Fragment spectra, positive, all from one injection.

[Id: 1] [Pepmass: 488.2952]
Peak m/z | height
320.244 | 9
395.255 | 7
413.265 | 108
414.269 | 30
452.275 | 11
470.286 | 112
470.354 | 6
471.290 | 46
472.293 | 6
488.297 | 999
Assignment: [M+Na]+ of C26H43NO6; probably glycocholic acid, CC(CCC(=O)NCC(=O)O)C1CCC2C3C(O)CC4CC(O)CCC4(C)C3CC(O)C12C or a near isomer. Likely class: Steroids and steroid derivatives. (p = 0.81). RT = 9.8 min.
Ranked candidates for C26H43NO6 [M+Na]+: 0.39 glycocholic acid, CC(CCC(=O)NCC(=O)O)C1CCC2C3C(O)CC4CC(O)CCC4(C)C3CC(O)C12C | 0.11 CC(CCC(=O)NCC(=O)O)C1CCC2C3CC(O)C4CC(O)CCC4(C)C3CC(O)C12C | 0.05 CC(CCC(=O)NCC(=O)O)C1CCC2C3(O)CCC4CC(O)CCC4(C)C3CC(O)C12C | 0.45 not listed

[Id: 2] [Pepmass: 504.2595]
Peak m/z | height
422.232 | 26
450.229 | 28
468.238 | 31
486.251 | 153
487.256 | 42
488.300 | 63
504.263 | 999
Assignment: Losses from the precursor: H2O to 486.251, 2 H2O to 468.238, 3 H2O to 450.229. RT = 9.9 min

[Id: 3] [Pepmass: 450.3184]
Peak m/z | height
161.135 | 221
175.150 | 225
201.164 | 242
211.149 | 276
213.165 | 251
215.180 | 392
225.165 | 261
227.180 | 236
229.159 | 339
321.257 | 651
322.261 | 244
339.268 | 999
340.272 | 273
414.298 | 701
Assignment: [M+H]+ of C26H43NO5, probably Glycoursodeoxycholic acid, CC(CCC(=O)NCC(=O)O)C1CCC2C3C(O)CC4CC(O)CCC4(C)C3CCC12C. Likely class: Steroids and steroid derivatives. (p = 0.79). RT = 10.7 min.
Ranked candidates for C26H43NO5 [M+H]+: 0.79 Glycoursodeoxycholic acid, CC(CCC(=O)NCC(=O)O)C1CCC2C3C(O)CC4CC(O)CCC4(C)C3CCC12C | 0.03 glycodeoxycholic acid, CC(CCC(=O)NCC(=O)O)C1CCC2C3CCC4CC(O)CCC4(C)C3CC(O)C12C | 0.18 not listed

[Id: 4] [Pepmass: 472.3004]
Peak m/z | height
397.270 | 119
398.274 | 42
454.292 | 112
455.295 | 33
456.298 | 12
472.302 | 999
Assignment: [M+Na]+ of C26H43NO5; best candidate, uncertain: glycodeoxycholic acid, CC(CCC(=O)NCC(=O)O)C1CCC2C3CCC4CC(O)CCC4(C)C3CC(O)C12C. Likely class: Steroids and steroid derivatives. (p = 0.68). RT = 10.8 min.
Ranked candidates for C26H43NO5 [M+Na]+: 0.68 glycodeoxycholic acid, CC(CCC(=O)NCC(=O)O)C1CCC2C3CCC4CC(O)CCC4(C)C3CC(O)C12C | 0.04 Glycoursodeoxycholic acid, CC(CCC(=O)NCC(=O)O)C1CCC2C3C(O)CC4CC(O)CCC4(C)C3CCC12C | 0.04 Glycohyodeoxycholic acid, CC(CCC(=O)NCC(=O)O)C1CCC2C3CC(O)C4CC(O)CCC4(C)C3CCC12C | 0.24 not listed

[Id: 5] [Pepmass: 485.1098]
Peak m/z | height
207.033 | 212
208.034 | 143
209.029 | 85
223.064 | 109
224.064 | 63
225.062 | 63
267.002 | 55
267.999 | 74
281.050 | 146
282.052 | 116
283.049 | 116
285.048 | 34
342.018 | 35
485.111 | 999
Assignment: Likely siloxane background ion. (p = 0.95). RT = 11.7 min

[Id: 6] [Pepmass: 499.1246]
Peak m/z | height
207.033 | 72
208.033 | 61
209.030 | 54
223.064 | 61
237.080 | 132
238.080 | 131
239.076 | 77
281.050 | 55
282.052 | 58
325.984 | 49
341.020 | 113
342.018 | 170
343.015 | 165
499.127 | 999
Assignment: Likely metal adduct ion. (p = 0.62). RT = 12.4 min

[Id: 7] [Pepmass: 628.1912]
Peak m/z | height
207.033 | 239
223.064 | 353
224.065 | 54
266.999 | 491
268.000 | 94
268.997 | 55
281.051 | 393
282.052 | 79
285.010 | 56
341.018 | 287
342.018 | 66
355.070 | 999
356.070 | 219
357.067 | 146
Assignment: No annotation. RT = 12.6 min

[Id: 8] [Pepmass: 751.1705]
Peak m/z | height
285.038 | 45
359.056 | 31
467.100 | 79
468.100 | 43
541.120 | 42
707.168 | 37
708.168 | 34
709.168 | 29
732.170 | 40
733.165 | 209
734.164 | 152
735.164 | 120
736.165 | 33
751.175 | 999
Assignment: Losses from the precursor: H2O to 733.165, C2H2O to 709.168, HNCO to 708.168. RT = 12.9 min

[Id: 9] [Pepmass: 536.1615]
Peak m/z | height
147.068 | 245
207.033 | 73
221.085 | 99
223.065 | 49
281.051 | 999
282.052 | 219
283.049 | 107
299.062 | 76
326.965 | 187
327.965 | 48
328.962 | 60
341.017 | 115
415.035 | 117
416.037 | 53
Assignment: Likely siloxane background ion. (p = 0.95). RT = 13.9 min

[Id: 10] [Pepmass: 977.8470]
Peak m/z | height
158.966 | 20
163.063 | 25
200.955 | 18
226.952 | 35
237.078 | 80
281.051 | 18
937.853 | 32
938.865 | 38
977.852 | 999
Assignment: Likely siloxane background ion. This scan alone may not settle the call. (p = 0.93). RT = 14.1 min

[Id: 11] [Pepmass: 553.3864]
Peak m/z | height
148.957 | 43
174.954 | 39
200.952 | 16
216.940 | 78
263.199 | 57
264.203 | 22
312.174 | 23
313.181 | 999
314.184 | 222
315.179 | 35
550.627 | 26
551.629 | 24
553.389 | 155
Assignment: Likely formula C30H58O5S ([M+Na]+, ion C30H58NaO5S+). (p = 0.70). RT = 14.2 min.
Ranked candidates for C30H58O5S [M+Na]+: 0.37 Didodecyl 3,3'-sulphinylbispropionate, CCCCCCCCCCCCOC(=O)CC[S+]([O-])CCC(=O)OCCCCCCCCCCCC | 0.63 not listed

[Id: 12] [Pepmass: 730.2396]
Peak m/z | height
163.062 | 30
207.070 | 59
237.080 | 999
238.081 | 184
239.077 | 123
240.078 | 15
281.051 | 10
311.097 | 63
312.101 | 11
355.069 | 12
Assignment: Formula candidates: C28H44NO21+ 0.19. RT = 14.3 min

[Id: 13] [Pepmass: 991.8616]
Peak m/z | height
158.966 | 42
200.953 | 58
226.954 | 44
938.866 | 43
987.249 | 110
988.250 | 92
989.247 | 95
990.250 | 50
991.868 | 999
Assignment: Likely siloxane background ion. This scan alone may not settle the call. (p = 0.91). RT = 14.8 min

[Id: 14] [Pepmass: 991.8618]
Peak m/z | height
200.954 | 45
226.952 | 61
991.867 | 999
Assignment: Likely siloxane background ion. This scan alone may not settle the call. (p = 0.93). RT = 14.9 min

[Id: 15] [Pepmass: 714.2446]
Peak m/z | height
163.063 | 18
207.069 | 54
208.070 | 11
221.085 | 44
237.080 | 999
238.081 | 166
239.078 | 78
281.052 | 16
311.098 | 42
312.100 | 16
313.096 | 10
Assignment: Formula candidates: C28H44NO20+ 0.17. RT = 15.2 min

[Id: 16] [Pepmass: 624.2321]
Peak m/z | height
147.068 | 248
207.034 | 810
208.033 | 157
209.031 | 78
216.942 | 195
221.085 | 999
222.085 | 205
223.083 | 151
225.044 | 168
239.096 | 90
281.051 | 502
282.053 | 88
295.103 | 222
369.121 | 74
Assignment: Likely siloxane background ion. (p = 0.95). RT = 15.3 min

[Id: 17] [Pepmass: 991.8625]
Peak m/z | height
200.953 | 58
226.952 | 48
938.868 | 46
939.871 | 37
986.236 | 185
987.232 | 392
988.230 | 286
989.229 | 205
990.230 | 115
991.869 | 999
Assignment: Likely siloxane background ion. This scan alone may not settle the call. (p = 0.93). RT = 15.4 min

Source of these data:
Source: Streptomyces
Instrument: Bruker maXis ESI Quadrupole TOF
Medium: YPM agar
Extract: methanol, solid phase extraction
Material: agar culture extract
